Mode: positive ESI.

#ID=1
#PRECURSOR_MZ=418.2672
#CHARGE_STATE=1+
- 418.269   999 "precursor"
- 86.097   844 "C5H12N+"
- 129.102   816
- 147.113   645 "C6H15N2O2+"
- 84.081   629 "C5H10N+"
- 72.081   553 "C4H10N+"
- 204.135   539 "C8H18N3O3+"
- 187.144   528 "C9H19N2O2+"
- 175.119   439 "C6H15N4O2+"
- 130.087   398 "C6H12NO2+"
- 70.066   309 "C4H8N+"
- 143.118   222 "C7H15N2O+"
- 248.161   164 "C10H22N3O4+"
- 101.071   152 "C4H9N2O+"
- 116.071   139 "C5H10NO2+"
- 186.124   136 "C8H16N3O2+"
- 215.139   134 "C10H19N2O3+"
- 173.129   133 "C8H17N2O2+"
- 74.060   132 "C3H8NO+"
- 158.092   127 "C6H12N3O2+"
- 110.071   121 "C5H8N3+"
- 84.045   121 "C4H6NO+"
- 171.113   118 "C8H15N2O2+"
- 101.107   90 "C5H13N2+"
- 187.109   86 "C8H15N2O3+"
- 102.055   86 "C4H8NO2+"
- 156.077   82 "C6H10N3O2+"
- 218.150   78 "C9H20N3O3+"
- 201.124   78 "C9H17N2O3+"
- 60.056   73
- 155.082   64 "C7H11N2O2+"
- 112.087   60 "C5H10N3+"
- 159.077   59 "C6H11N2O3+"
- 172.073   58 "C6H10N3O3+"
- 173.093   58
- 400.260   57
Assignment: Tentative composition C18H36N5O6+. Observed at 0.3 min.

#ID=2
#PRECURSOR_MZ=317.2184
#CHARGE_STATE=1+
- 86.097   999 "C5H12N+"
- 147.113   933 "C6H15N2O2+"
- 143.118   826 "C7H15N2O+"
- 129.102   821
- 84.081   780 "C5H10N+"
- 317.220   677 "precursor"
- 130.086   672 "C6H12NO2+"
- 72.081   536 "C4H10N+"
- 70.066   332 "C4H8N+"
- 204.135   269 "C8H18N3O3+"
- 201.124   147 "C9H17N2O3+"
- 171.113   140 "C8H15N2O2+"
- 84.045   127 "C4H6NO+"
- 201.087   110 "C8H13N2O4+"
- 90.055   93 "C3H8NO2+"
- 102.055   83 "C4H8NO2+"
- 183.113   81 "C9H15N2O2+"
- 172.953   80
- 187.072   78 "C7H11N2O4+"
- 130.050   72 "C5H8NO3+"
- 101.107   68 "C5H13N2+"
- 126.092   64 "C7H12NO+"
- 147.076   63 "C5H11N2O3+"
- 133.061   61 "C4H9N2O3+"
- 157.134   60 "C8H17N2O+"
- 189.124   59 "C8H17N2O3+"
- 88.040   58 "C3H6NO2+"
- 186.124   58 "C8H16N3O2+"
- 229.117   56
- 155.081   52 "C7H11N2O2+"
- 299.171   52
- 182.129   50 "C9H16N3O+"
- 118.086   48 "C5H12NO2+"
- 60.045   47 "C2H6NO+"
- 154.098   47 "C7H12N3O+"
- 110.071   45 "C5H8N3+"
Assignment: Tentatively isoleucylglycyllysine, CCC(C)C(N)C(=O)NCC(=O)NC(CCCCN)C(=O)O or a related isomer (C14H28N4O4, [M+H]+). Likely class: Polypeptides. Observed at 0.3 min.
Candidates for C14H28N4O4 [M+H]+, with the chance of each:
leucylglycyllysine, CC(C)CC(N)C(=O)NCC(=O)NC(CCCCN)C(=O)O (9%)
isoleucylglycyllysine, CCC(C)C(N)C(=O)NCC(=O)NC(CCCCN)C(=O)O (7%)
glycylisoleucyllysine, CCC(C)C(NC(=O)CN)C(=O)NC(CCCCN)C(=O)O (4%)
other (80%)

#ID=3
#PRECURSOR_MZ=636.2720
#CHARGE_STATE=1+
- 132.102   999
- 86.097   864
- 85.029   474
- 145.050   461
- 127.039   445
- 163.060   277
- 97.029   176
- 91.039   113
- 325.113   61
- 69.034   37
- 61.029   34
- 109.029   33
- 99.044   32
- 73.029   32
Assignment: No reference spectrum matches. Ranked ion formulas (unconfirmed): C24H46NO18+, score 0.76. If C24H46NO18+: assigned ions: 325.113 C12H21O10+, 163.060 C6H11O5+, 145.050 C6H9O4+, 127.039 C6H7O3+, 97.029 C5H5O2+, 91.039 C3H7O3+, 85.029 C4H5O2+. Observed at 0.3 min.

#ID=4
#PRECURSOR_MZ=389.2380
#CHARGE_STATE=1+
- 129.102   999
- 86.097   896 "C5H12N+"
- 84.081   870 "C5H10N+"
- 147.113   723 "C6H15N2O2+"
- 130.086   548 "C6H12NO2+"
- 70.066   281 "C4H8N+"
- 215.139   257 "C10H19N2O3+"
- 147.077   256 "C5H11N2O3+"
- 84.045   200 "C4H6NO+"
- 130.050   196 "C5H8NO3+"
- 175.119   195 "C6H15N4O2+"
- 72.081   191 "C4H10N+"
- 258.145   186 "C11H20N3O4+"
- 371.230   180 "C17H31N4O5+"
- 196.145   152 "C10H18N3O+"
- 197.129   143 "C10H17N2O2+"
- 129.066   122 "C5H9N2O2+"
- 101.071   118 "C4H9N2O+"
- 102.055   116 "C4H8NO2+"
- 243.133   103
- 110.071   101 "C5H8N3+"
- 276.155   80 "C11H22N3O5+"
- 370.248   80
- 240.134   77 "C11H18N3O3+"
- 101.108   73 "C5H13N2+"
- 244.129   72 "C10H18N3O4+"
- 116.071   62 "C5H10NO2+"
- 224.140   60 "C11H18N3O2+"
- 214.155   55 "C10H20N3O2+"
- 143.118   54 "C7H15N2O+"
- 158.092   54 "C6H12N3O2+"
- 187.145   47 "C9H19N2O2+"
- 258.110   46 "C10H16N3O5+"
- 204.135   46 "C8H18N3O3+"
- 83.060   45 "C4H7N2+"
- 372.232   42
Assignment: Tentatively glutamylleucyllysine, CC(C)CC(NC(=O)C(N)CCC(=O)O)C(=O)NC(CCCCN)C(=O)O or a related isomer (C17H32N4O6, [M+H]+). Observed at 0.3 min.
Candidates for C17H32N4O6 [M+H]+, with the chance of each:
glutamylleucyllysine, CC(C)CC(NC(=O)C(N)CCC(=O)O)C(=O)NC(CCCCN)C(=O)O (21%)
leucylglutamyllysine, CC(C)CC(N)C(=O)NC(CCC(=O)O)C(=O)NC(CCCCN)C(=O)O (9%)
glutamylisoleucyllysine, CCC(C)C(NC(=O)C(N)CCC(=O)O)C(=O)NC(CCCCN)C(=O)O (6%)
IEK, CCC(C)C(N)C(=O)NC(CCC(=O)O)C(=O)NC(CCCCN)C(=O)O (4%)
other (60%)

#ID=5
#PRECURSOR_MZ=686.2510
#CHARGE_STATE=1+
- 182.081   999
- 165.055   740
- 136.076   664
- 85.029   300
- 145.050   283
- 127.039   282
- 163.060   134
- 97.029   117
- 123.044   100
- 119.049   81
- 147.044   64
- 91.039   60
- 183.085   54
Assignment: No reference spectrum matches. No confident formula. By mass alone: 145.050 C6H9O4+, 136.076 C8H10NO+, 127.039 C6H7O3+, 123.044 C7H7O2+, 97.029 C5H5O2+, 91.039 C3H7O3+, 85.029 C4H5O2+. Observed at 0.3 min.

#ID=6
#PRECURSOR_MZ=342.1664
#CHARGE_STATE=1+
- 70.066   999 "C4H8N+"
- 227.103   570 "C10H15N2O4+"
- 199.108   463 "C9H15N2O3+"
- 116.071   224 "C5H10NO2+"
- 110.072   70 "C5H8N3+"
- 342.166   58 "precursor"
- 156.077   39
- 129.102   32
Assignment: [M+H]+ of C15H23N3O6; probably Pro-Glu-Pro, O=C(O)CCC(NC(=O)C1CCCN1)C(=O)N1CCCC1C(=O)O or a near isomer. Likely class: Polypeptides. Observed at 0.3 min.
Candidates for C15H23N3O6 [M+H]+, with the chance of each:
Pro-Glu-Pro, O=C(O)CCC(NC(=O)C1CCCN1)C(=O)N1CCCC1C(=O)O (73%)
other (27%)

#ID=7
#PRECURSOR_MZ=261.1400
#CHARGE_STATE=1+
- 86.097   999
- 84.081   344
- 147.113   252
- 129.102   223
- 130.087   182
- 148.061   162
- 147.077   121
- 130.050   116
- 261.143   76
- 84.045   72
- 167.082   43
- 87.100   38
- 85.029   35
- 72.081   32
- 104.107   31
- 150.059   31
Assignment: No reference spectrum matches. No confident formula. By mass alone: 147.113 C6H15N2O2+, 130.087 C6H12NO2+, 86.097 C5H12N+, 84.081 C5H10N+, 84.045 C4H6NO+. Observed at 0.3 min.

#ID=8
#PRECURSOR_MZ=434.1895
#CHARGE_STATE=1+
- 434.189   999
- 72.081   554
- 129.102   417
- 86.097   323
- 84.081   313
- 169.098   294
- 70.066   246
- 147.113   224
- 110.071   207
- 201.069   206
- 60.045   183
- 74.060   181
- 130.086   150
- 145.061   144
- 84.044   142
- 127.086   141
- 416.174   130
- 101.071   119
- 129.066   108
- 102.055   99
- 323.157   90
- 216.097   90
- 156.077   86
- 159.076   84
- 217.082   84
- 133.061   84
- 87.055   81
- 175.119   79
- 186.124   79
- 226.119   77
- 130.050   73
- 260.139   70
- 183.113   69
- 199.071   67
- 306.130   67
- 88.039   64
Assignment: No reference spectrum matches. Ranked ion formulas (unconfirmed): C25H28N3O2S+, score 0.28. By mass alone: 169.098 C8H13N2O2+, 159.076 C6H11N2O3+, 156.077 C6H10N3O2+, 147.113 C6H15N2O2+, 145.061 C5H9N2O3+, 130.086 C6H12NO2+, 130.050 C5H8NO3+, 129.066 C5H9N2O2+, 110.071 C5H8N3+, 102.055 C4H8NO2+, 101.071 C4H9N2O+, 88.039 C3H6NO2+, 87.055 C3H7N2O+, 86.097 C5H12N+, 84.081 C5H10N+, 84.044 C4H6NO+, 74.060 C3H8NO+, 72.081 C4H10N+, 70.066 C4H8N+, 60.045 C2H6NO+. Observed at 0.4 min.

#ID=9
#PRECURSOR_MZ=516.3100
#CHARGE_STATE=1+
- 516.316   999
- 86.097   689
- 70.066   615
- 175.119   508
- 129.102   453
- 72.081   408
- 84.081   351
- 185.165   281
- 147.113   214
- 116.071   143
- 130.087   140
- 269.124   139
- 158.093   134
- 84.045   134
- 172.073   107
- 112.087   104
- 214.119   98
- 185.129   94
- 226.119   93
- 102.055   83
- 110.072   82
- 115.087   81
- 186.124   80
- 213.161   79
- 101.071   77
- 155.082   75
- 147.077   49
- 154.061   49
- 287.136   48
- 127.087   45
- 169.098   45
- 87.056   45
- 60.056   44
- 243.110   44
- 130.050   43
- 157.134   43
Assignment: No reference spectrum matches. No confident formula. By mass alone: 158.093 C6H12N3O2+, 157.134 C8H17N2O+, 155.082 C7H11N2O2+, 154.061 C6H8N3O2+, 147.113 C6H15N2O2+, 147.077 C5H11N2O3+, 130.087 C6H12NO2+, 130.050 C5H8NO3+, 127.087 C6H11N2O+, 116.071 C5H10NO2+, 115.087 C5H11N2O+, 112.087 C5H10N3+, 110.072 C5H8N3+, 102.055 C4H8NO2+, 101.071 C4H9N2O+, 87.056 C3H7N2O+, 86.097 C5H12N+, 84.081 C5H10N+, 84.045 C4H6NO+, 72.081 C4H10N+, 70.066 C4H8N+. Observed at 0.4 min.

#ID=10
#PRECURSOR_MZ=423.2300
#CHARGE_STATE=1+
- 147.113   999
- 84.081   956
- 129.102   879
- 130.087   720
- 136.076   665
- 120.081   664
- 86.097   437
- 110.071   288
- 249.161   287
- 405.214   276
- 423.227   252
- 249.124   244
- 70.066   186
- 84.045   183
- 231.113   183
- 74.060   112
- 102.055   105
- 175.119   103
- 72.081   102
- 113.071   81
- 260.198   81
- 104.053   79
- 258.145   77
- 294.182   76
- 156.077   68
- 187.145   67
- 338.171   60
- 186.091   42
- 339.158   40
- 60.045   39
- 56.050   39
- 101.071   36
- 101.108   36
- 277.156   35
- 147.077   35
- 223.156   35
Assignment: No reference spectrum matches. No confident formula. By mass alone: 147.113 C6H15N2O2+, 136.076 C8H10NO+, 130.087 C6H12NO2+, 120.081 C8H10N+, 113.071 C5H9N2O+, 110.071 C5H8N3+, 102.055 C4H8NO2+, 86.097 C5H12N+, 84.081 C5H10N+, 84.045 C4H6NO+, 74.060 C3H8NO+, 72.081 C4H10N+, 70.066 C4H8N+. Observed at 0.4 min.

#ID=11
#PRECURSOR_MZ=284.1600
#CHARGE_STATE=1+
- 70.066   999 "C4H8N+"
- 141.102   625 "C7H13N2O+"
- 116.071   613 "C5H10NO2+"
- 110.071   584 "C5H8N3+"
- 169.097   543 "C8H13N2O2+"
- 187.108   203 "C8H15N2O3+"
- 136.076   138 "C8H10NO+"
- 74.060   114 "C3H8NO+"
- 84.081   99 "C5H10N+"
- 156.077   98 "C6H10N3O2+"
- 86.097   95 "C5H12N+"
- 72.081   73 "C4H10N+"
- 120.081   72 "C8H10N+"
- 84.045   62 "C4H6NO+"
- 284.162   59 "precursor"
- 129.102   51
- 249.098   46
- 182.082   45 "C9H12NO3+"
- 83.061   43 "C4H7N2+"
- 147.077   42 "C5H11N2O3+"
Assignment: Tentatively Pro-Ala-Pro, CC(NC(=O)C1CCCN1)C(=O)N1CCCC1C(=O)O or a related isomer (C13H21N3O4, [M+H]+). Likely class: Polypeptides. Observed at 0.4 min.
Candidates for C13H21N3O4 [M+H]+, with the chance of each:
Pro-Ala-Pro, CC(NC(=O)C1CCCN1)C(=O)N1CCCC1C(=O)O (66%)
other (34%)

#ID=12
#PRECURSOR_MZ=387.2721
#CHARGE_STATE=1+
- 70.066   999 "C4H8N+"
- 387.273   973 "precursor"
- 86.097   971 "C5H12N+"
- 175.119   911 "C6H15N4O2+"
- 72.081   640 "C4H10N+"
- 84.081   601 "C5H10N+"
- 129.102   487
- 110.072   325 "C5H8N3+"
- 185.165   274 "C10H21N2O+"
- 84.045   268 "C4H6NO+"
- 130.087   230 "C6H12NO2+"
- 147.113   229 "C6H15N2O2+"
- 147.077   220 "C5H11N2O3+"
- 116.071   186 "C5H10NO2+"
- 130.050   172 "C5H8NO3+"
- 196.145   171 "C10H18N3O+"
- 101.071   171 "C4H9N2O+"
- 272.173   168
- 158.093   148 "C6H12N3O2+"
- 197.129   130 "C10H17N2O2+"
- 60.056   117
- 115.087   111 "C5H11N2O+"
- 143.118   104 "C7H15N2O+"
- 370.247   98
- 129.066   93 "C5H9N2O2+"
- 120.081   90 "C8H10N+"
- 214.155   84 "C10H20N3O2+"
- 102.055   78 "C4H8NO2+"
- 60.045   76 "C2H6NO+"
- 187.108   75 "C8H15N2O3+"
- 218.114   74 "C8H16N3O4+"
- 242.151   74
- 203.103   72 "C8H15N2O4+"
- 271.177   71 "C12H23N4O3+"
- 244.130   71 "C10H18N3O4+"
- 142.098   69 "C6H12N3O+"
Assignment: Tentatively isoleucylvalylarginine, CCC(C)C(N)C(=O)NC(C(=O)NC(CCCN=C(N)N)C(=O)O)C(C)C or a related isomer (C17H34N6O4, [M+H]+). Observed at 0.4 min.
Candidates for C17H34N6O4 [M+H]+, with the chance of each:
isoleucylvalylarginine, CCC(C)C(N)C(=O)NC(C(=O)NC(CCCN=C(N)N)C(=O)O)C(C)C (19%)
leucylvalylarginine, CC(C)CC(N)C(=O)NC(C(=O)NC(CCCNC(=N)N)C(=O)O)C(C)C (8%)
valylleucylarginine, CC(C)CC(NC(=O)C(N)C(C)C)C(=O)NC(CCCN=C(N)N)C(=O)O (5%)
VIR, CCC(C)C(NC(=O)C(N)C(C)C)C(=O)NC(CCCN=C(N)N)C(=O)O (5%)
other (63%)

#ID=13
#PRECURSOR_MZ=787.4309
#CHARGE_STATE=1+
- 70.066   999 "C4H8N+"
- 129.103   556
- 169.097   393 "C8H13N2O2+"
- 84.081   363 "C5H10N+"
- 787.426   316 "precursor"
- 147.113   313 "C6H15N2O2+"
- 141.103   263 "C7H13N2O+"
- 216.099   137
- 130.086   121 "C6H12NO2+"
- 72.081   108 "C4H10N+"
- 270.146   100
- 461.274   96
- 366.177   92
- 115.087   87 "C5H11N2O+"
- 186.124   81 "C8H16N3O2+"
- 411.724   77
- 435.246   74
- 570.178   73
- 159.076   70 "C6H11N2O3+"
- 524.245   66
- 74.060   64 "C3H8NO+"
- 60.923   64
Assignment: C33H59N10O12+; most likely C33H58N10O12 as [M+H]+. No structure assigned. Observed at 0.4 min.

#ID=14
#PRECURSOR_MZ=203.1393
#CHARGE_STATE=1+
- 86.097   999 "C5H12N+"
- 85.029   805 "C4H5O2+"
- 70.066   332 "C4H8N+"
- 84.081   185 "C5H10N+"
- 116.071   152 "C5H10NO2+"
- 60.081   129 "C3H10N+"
- 130.086   128 "C6H12NO2+"
- 145.050   112
- 88.087   101
- 84.045   96 "C4H6NO+"
- 157.077   92
- 129.102   86
- 129.139   77 "C7H17N2+"
- 112.112   75 "C7H14N+"
- 158.129   71
- 147.113   44 "C6H15N2O2+"
- 126.055   42 "C6H8NO2+"
- 72.081   40 "C4H10N+"
- 74.061   38
- 60.045   36
- 144.102   33
- 120.081   30
Assignment: C9H19N2O3+; most likely C9H18N2O3 as [M+H]+. No structure assigned. Likely class: Carboxylic acids and derivatives. Observed at 0.4 min.

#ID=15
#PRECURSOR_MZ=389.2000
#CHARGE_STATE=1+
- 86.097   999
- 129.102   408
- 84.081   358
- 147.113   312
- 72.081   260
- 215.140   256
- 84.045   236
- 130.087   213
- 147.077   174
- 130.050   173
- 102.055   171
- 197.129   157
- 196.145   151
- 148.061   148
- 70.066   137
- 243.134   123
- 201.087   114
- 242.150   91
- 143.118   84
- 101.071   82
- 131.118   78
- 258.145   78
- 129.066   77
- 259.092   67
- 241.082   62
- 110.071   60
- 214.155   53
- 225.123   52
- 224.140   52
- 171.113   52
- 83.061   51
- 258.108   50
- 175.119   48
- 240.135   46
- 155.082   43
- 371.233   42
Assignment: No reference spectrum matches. No confident formula. By mass alone: 171.113 C8H15N2O2+, 147.113 C6H15N2O2+, 147.077 C5H11N2O3+, 143.118 C7H15N2O+, 131.118 C6H15N2O+, 130.087 C6H12NO2+, 130.050 C5H8NO3+, 129.066 C5H9N2O2+, 110.071 C5H8N3+, 102.055 C4H8NO2+, 101.071 C4H9N2O+, 86.097 C5H12N+, 84.081 C5H10N+, 84.045 C4H6NO+, 83.061 C4H7N2+, 72.081 C4H10N+, 70.066 C4H8N+. Observed at 0.4 min.

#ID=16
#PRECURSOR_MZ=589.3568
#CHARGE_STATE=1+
- 589.358   999 "precursor"
- 159.113   666 "C7H15N2O2+"
- 84.081   555 "C5H10N+"
- 72.081   465 "C4H10N+"
- 129.102   297
- 86.097   288 "C5H12N+"
- 187.108   258 "C8H15N2O3+"
- 70.066   220 "C4H8N+"
- 102.092   153 "C5H12NO+"
- 490.291   120 "C24H38N6O5+•"
- 130.087   110 "C6H12NO2+"
- 85.065   94 "C5H9O+"
- 175.119   89 "C6H15N4O2+"
- 101.071   89 "C4H9N2O+"
- 375.262   86
- 147.113   81 "C6H15N2O2+"
- 84.045   80 "C4H6NO+"
- 245.114   73
- 110.072   72 "C5H8N3+"
- 87.056   71 "C3H7N2O+"
- 199.109   67 "C9H15N2O3+"
- 227.104   67 "C11H11N6+"
- 152.057   66 "C5H6N5O+"
- 169.098   64 "C8H13N2O2+"
- 344.183   40 "C15H26N3O6+"
- 97.029   34 "C5H5O2+"
- 240.135   32 "C11H18N3O3+"
- 217.119   32
- 298.179   31
- 114.092   30 "C6H12NO+"
- 230.114   29 "C9H16N3O4+"
- 186.088   28 "C7H12N3O3+"
- 127.087   28 "C6H11N2O+"
- 102.055   27 "C4H8NO2+"
- 60.081   26
- 74.061   25
Assignment: Tentative composition C26H49N6O9+. This ion alone may not settle the call. Observed at 0.4 min.

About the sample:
Species: Mus musculus
Instrument: Q Exactive
Method: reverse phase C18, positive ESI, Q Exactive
Extract: methanol-water (1:1)
Title: ABX 3D Mouse Plates 1-16
Tags: 3DMouse
